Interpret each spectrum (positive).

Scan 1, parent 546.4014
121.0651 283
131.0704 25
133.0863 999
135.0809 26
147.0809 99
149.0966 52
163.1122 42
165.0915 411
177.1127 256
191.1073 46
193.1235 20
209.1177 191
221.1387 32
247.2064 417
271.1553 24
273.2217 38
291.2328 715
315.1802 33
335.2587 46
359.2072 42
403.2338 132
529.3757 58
Tentatively CCCCCCCCCc1ccc(OCCOCCOCCOCCOCCOCCOCCO)cc1 or a related isomer (C29H52O8, [M+NH4]+). Estimated probability 0.51. It comes off at 6.9 min.
Ranked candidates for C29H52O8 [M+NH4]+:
CCCCCCCCCc1ccc(OCCOCCOCCOCCOCCOCCOCCO)cc1: 0.21
CCCCCCC(C)(C)c1ccc(OCCOCCOCCOCCOCCOCCOCCO)cc1: 0.17
other: 0.62

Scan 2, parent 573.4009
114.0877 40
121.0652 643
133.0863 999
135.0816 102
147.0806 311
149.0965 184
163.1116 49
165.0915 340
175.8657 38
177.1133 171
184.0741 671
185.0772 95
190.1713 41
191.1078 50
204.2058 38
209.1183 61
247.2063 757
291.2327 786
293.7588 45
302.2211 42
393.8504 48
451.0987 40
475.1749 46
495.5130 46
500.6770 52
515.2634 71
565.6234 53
Fragments with one fitting formula: 149.0965 C10H13O+, 133.0863 C6H13O3+, 121.0652 C8H9O+. Possible markers: 133.0863 (polyethylene glycol unit). Tentative formulas, best first: C31H57O9+ (score 0.80, explains 75%). The first would be C31H56O9 as [M+H]+. It comes off at 6.8 min.

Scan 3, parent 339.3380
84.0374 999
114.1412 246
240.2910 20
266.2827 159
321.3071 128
Ion formula probably C21H43N2O+. This scan alone may not settle the call. Much of the strong signal is not assigned to this ion. It comes off at 7.0 min.

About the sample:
Sample origin: Homo sapiens
MS platform: LTQ Orbitrap Velos
Sample: time: 48 h; strain: HEK293T; treatment: GFP plasmid; material: cells
Data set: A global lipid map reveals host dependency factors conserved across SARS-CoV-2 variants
